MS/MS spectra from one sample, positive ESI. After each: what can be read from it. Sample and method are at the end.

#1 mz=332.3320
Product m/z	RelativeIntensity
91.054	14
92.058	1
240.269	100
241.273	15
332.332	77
Tentatively Benzyl-dimethyl-tetradecylammonium, CCCCCCCCCCCCCC[N+](C)(C)Cc1ccccc1 or a related isomer (C23H42N, [M]+). Eluted at 472 s.
Possible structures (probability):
- Benzyl-dimethyl-tetradecylammonium, CCCCCCCCCCCCCC[N+](C)(C)Cc1ccccc1 as [M]+ (0.36)
- N-benzylhexadecan-1-amine, CCCCCCCCCCCCCCCCNCc1ccccc1 as [M+H]+ (0.03)
- something else (0.61)
Peaks:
- 332.332 C23H42N+ precursor
- 240.269 C16H34N+ (C7H8 lost)
- 91.054 C7H7+

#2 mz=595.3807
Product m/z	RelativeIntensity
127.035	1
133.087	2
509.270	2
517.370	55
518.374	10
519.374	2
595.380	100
Best ion formula, uncertain: C31H56NaO9+. This ion alone may not settle the call. Eluted at 493 s.

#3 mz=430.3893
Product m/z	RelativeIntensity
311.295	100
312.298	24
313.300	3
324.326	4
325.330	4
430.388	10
Tentatively bis(2-hydroxyethyl)-methyl-(2-octadecanoyloxyethyl)azanium, CCCCCCCCCCCCCCCCCC(=O)OCC[N+](C)(CCO)CCO or a related isomer (C25H52NO4, [M]+). Eluted at 504 s.
Possible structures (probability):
- bis(2-hydroxyethyl)-methyl-(2-octadecanoyloxyethyl)azanium, CCCCCCCCCCCCCCCCCC(=O)OCC[N+](C)(CCO)CCO as [M]+ (0.62)
- 2-(2-prop-2-enoxyethoxy)ethyl octadecanoate, C=CCOCCOCCOC(=O)CCCCCCCCCCCCCCCCC as [M+NH4]+ (0.04)
- 2-[2-[2-(methylamino)ethoxy]ethoxy]ethyl octadecanoate, CCCCCCCCCCCCCCCCCC(=O)OCCOCCOCCNC as [M+H]+ (0.03)
- something else (0.31)
Peaks:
- 430.388 C25H52NO4+ precursor
- 324.326 C21H42NO+ (C4H10O3 lost)
- 311.295 C20H39O2+ (C5H13NO2 lost)

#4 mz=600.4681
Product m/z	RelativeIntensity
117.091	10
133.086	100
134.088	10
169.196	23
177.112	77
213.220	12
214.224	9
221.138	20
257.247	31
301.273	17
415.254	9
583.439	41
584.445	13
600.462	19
Tentatively Polidocanol, CCCCCCCCCCCCOCCOCCOCCOCCOCCOCCOCCOCCOCCO or a related isomer (C30H62O10, [M+NH4]+). Eluted at 505 s.
Possible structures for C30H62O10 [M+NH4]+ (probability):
- Polidocanol, CCCCCCCCCCCCOCCOCCOCCOCCOCCOCCOCCOCCOCCO (0.58)
- something else (0.42)
Peaks:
- 600.462 C30H66NO10+ precursor
- 583.439 C30H63O10+ (NH3 lost)
- 415.254 C18H39O10+ (C12H27N lost)
- 301.273 C18H37O3+
- 257.247 C16H33O2+
- 221.138 C10H21O5+
- 213.220 C14H29O+
- 169.196 C12H25+
- 117.091 C6H13O2+

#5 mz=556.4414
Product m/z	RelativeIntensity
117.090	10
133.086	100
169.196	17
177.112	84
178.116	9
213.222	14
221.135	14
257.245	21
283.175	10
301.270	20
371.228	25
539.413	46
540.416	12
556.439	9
Tentatively Octaethylene glycol monododecyl ether, CCCCCCCCCCCCOCCOCCOCCOCCOCCOCCOCCOCCO or a related isomer (C28H58O9, [M+NH4]+). Eluted at 508 s.
Possible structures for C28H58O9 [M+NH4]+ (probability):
- Octaethylene glycol monododecyl ether, CCCCCCCCCCCCOCCOCCOCCOCCOCCOCCOCCOCCO (0.60)
- something else (0.40)
Peaks:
- 556.439 C28H62NO9+ precursor
- 539.413 C28H59O9+ (NH3 lost)
- 371.228 C16H35O9+ (C12H27N lost)
- 301.270 C18H37O3+
- 283.175 C12H27O7+
- 257.245 C16H33O2+
- 213.222 C14H29O+
- 169.196 C12H25+
- 117.090 C6H13O2+

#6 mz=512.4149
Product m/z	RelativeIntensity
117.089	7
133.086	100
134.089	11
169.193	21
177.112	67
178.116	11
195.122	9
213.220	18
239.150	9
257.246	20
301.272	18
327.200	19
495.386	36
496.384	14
Tentatively Dodecylheptaglycol, CCCCCCCCCCCCOCCOCCOCCOCCOCCOCCOCCO or a related isomer (C26H54O8, [M+NH4]+). Eluted at 508 s.
Possible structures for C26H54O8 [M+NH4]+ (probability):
- Dodecylheptaglycol, CCCCCCCCCCCCOCCOCCOCCOCCOCCOCCOCCO (0.64)
- something else (0.36)
Peaks:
- 496.384 C25H54NO8+ (CH4 lost)
- 495.386 C26H55O8+ (NH3 lost)
- 327.200 C14H31O8+ (C12H27N lost)
- 257.246 C16H33O2+
- 239.150 C10H23O6+
- 213.220 C14H29O+
- 195.122 C8H19O5+
- 169.193 C12H25+
- 117.089 C6H13O2+

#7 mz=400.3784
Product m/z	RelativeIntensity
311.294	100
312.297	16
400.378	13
Tentatively 2-hydroxyethyl-dimethyl-(2-octadecanoyloxyethyl)azanium, CCCCCCCCCCCCCCCCCC(=O)OCC[N+](C)(C)CCO or a related isomer (C24H50NO3, [M]+). Eluted at 514 s.
Possible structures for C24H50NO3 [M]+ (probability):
- 2-hydroxyethyl-dimethyl-(2-octadecanoyloxyethyl)azanium, CCCCCCCCCCCCCCCCCC(=O)OCC[N+](C)(C)CCO (0.59)
- something else (0.41)
Peaks:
- 400.378 C24H50NO3+ precursor
- 311.294 C20H39O2+ (C4H11NO lost)

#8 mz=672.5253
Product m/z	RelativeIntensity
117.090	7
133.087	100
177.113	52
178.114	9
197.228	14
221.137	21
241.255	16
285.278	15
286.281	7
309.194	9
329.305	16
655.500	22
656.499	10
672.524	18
Tentatively CCCCCCCCCCCCCCOCCOCCOCCOCCOCCOCCOCCOCCOCCOCCO or a related isomer (C34H70O11, [M+NH4]+). Likely class: Organooxygen compounds. Eluted at 561 s.
Possible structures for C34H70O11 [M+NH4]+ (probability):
- CCCCCCCCCCCCCCOCCOCCOCCOCCOCCOCCOCCOCCOCCOCCO (0.51)
- something else (0.49)
Peaks:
- 672.524 C34H74NO11+ precursor
- 656.499 C33H70NO11+ (CH4 lost)
- 655.500 C34H71O11+ (NH3 lost)
- 329.305 C20H41O3+
- 285.278 C18H37O2+
- 241.255 C16H33O+
- 221.137 C10H21O5+
- 197.228 C14H29+
- 117.090 C6H13O2+

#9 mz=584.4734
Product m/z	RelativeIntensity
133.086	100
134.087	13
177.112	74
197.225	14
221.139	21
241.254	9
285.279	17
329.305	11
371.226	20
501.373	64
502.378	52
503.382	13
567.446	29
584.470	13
Tentatively CCCCCCCCCCCCCCOCCOCCOCCOCCOCCOCCOCCOCCO or a related isomer (C30H62O9, [M+NH4]+). Eluted at 564 s.
Possible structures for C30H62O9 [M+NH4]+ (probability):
- CCCCCCCCCCCCCCOCCOCCOCCOCCOCCOCCOCCOCCO (0.41)
- something else (0.59)
Peaks:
- 584.470 C30H66NO9+ precursor
- 567.446 C30H63O9+ (NH3 lost)
- 371.226 C16H35O9+
- 285.279 C18H37O2+
- 241.254 C16H33O+
- 221.139 C10H21O5+
- 197.225 C14H29+

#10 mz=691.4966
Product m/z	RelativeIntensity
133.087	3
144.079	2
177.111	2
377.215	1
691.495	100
Likely formula C35H72O11 ([M+Na]+, ion C35H72NaO11+). This scan alone may not settle the call. Eluted at 586 s.
Possible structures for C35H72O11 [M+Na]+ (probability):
- CCCCCCCCCCCCCCCOCCOCCOCCOCCOCCOCCOCCOCCOCCOCCO (0.32)
- CCCCCCCCCCCCCOCCOCCOCCOCCOCCOCCOCCOCCOCCOCCOCC (0.06)
- CCCCCCCCCCCCOCC(C)OCC(C)OCC(C)OCCOCCOCCOCCOCCOCCOCCO (0.03)
- something else (0.59)

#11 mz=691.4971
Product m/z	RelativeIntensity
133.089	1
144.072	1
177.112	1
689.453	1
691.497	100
Best ion formula, uncertain: C35H72NaO11+. This scan alone may not settle the call. Eluted at 587 s.

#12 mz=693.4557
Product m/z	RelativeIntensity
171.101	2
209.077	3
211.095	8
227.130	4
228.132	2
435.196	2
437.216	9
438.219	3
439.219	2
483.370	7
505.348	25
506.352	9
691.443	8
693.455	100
Best ion formula, uncertain: C37H66NaO10+. Eluted at 648 s.
Peaks:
- 693.455 C37H66NaO10+ precursor
- 437.216 C21H34NaO8+
- 435.196 C21H32NaO8+
- 209.077 C9H14NaO4+
- 171.101 C9H15O3+

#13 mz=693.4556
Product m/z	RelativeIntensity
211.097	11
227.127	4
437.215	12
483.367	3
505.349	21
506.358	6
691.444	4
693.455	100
Best ion formula, uncertain: C37H66NaO10+. Eluted at 650 s.
Peaks:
- 693.455 C37H66NaO10+ precursor
- 437.215 C21H34NaO8+
- 211.097 C11H15O4+

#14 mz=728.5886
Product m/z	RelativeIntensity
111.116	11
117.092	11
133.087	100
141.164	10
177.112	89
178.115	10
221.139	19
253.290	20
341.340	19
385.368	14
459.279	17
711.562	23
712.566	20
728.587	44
Precursor loses NH3 to 711.562. By mass alone: 141.164 C10H21+, 111.116 C8H15+. Eluted at 668 s.

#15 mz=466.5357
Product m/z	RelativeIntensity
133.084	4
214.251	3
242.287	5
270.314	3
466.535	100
Best ion formula, uncertain: C32H68N+. Eluted at 682 s.
Peaks:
- 466.535 C32H68N+ precursor
- 270.314 C18H40N+ (C14H28 lost)
- 242.287 C16H36N+
- 214.251 C14H32N+

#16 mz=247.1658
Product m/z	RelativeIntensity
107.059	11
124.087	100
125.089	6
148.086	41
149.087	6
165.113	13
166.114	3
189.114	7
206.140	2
Best ion formula, uncertain: C12H19N6+. Eluted at 849 s.
Peaks:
- 189.114 C10H13N4+ (C2H6N2 lost)
- 165.113 C8H13N4+ (C4H6N2 lost)
- 148.086 C8H10N3+ (C4H9N3 lost)
- 124.087 C6H10N3+ (C6H9N3 lost)
- 107.059 C6H7N2+ (C6H12N4 lost)

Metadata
Species named by the depositors: Homo sapiens
Mass spectrometer: maXis
Health: no asthma
Material: child mattress dust
Data set: Mattress Dust
Tags: asthma
Accession: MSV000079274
